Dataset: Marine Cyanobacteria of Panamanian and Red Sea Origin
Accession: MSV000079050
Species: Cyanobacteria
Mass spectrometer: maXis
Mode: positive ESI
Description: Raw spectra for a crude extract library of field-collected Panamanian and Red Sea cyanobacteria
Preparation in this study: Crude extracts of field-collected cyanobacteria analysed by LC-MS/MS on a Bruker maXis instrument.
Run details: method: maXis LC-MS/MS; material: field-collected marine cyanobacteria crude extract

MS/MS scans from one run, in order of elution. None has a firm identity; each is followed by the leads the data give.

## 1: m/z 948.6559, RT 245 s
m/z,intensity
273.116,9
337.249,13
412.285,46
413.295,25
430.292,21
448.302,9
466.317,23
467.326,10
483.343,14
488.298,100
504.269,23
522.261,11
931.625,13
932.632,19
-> Precursor loses NH3 to 931.625. Ion formula probably C52H90N3O12+. Another ion of the same compound would help confirm this. Confidence 0.68.

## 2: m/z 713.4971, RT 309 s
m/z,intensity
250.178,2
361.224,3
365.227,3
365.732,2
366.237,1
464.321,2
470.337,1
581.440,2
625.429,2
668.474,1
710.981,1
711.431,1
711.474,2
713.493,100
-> Precursor loses CH3NO to 668.474. Ion C37H66N6NaO6+, likely [M+Na]+ of C37H66N6O6; structure open. Likely class: Carboxylic acids and derivatives. Another ion of the same compound would help confirm this. Confidence 0.89.

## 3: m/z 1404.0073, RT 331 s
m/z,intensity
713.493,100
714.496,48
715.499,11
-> Ion formula C74H132N12NaO12+; adduct and structure open. Another ion of the same compound would help confirm this. Some main peaks are unassigned, so the spectrum may be mixed.

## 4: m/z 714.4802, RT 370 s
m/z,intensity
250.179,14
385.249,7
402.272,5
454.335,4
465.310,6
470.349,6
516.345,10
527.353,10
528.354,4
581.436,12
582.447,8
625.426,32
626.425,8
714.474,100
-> Ion C37H65N5NaO7+, likely [M+Na]+ of C37H65N5O7; structure open. Likely class: Carboxylic acids and derivatives. Another ion of the same compound would help confirm this. Confidence 0.86.

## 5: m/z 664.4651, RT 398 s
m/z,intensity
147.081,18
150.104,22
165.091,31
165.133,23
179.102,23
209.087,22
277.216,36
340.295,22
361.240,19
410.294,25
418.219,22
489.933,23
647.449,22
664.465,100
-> Ion formula C34H66NO11+; adduct and structure open. This scan alone may not settle the call. Confidence 0.97.

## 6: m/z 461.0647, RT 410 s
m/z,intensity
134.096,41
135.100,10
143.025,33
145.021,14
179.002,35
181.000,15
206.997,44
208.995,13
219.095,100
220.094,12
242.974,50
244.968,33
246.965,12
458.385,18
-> Assigned ions: 220.094 C10H19ClNS+, 134.096 C9H12N+. [M+H]+ of C20H23Cl3N2O2S, probably Barbamide, COC(=CC(=O)N(C)C(Cc1ccccc1)c1nccs1)CC(C)C(Cl)(Cl)Cl. Confidence 0.74.
Possible structures for C20H23Cl3N2O2S [M+H]+ (probability): Barbamide, COC(=CC(=O)N(C)C(Cc1ccccc1)c1nccs1)CC(C)C(Cl)(Cl)Cl: 0.74 | other: 0.26

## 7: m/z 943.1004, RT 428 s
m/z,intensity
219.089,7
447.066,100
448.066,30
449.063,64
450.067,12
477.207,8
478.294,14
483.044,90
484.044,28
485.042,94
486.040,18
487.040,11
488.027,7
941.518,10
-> Ion formula probably C40H46Cl6N4NaO4S2+.

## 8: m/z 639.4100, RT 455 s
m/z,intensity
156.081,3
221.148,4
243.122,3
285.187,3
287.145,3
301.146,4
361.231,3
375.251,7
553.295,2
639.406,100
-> [M+Na]+ of C33H60O10; a weak lead is Nonoxynol-9, CCCCCCCCCc1ccc(OCCOCCOCCOCCOCCOCCOCCOCCOCCO)cc1 or something close to it. Another ion of the same compound would help confirm this. Confidence 0.55.
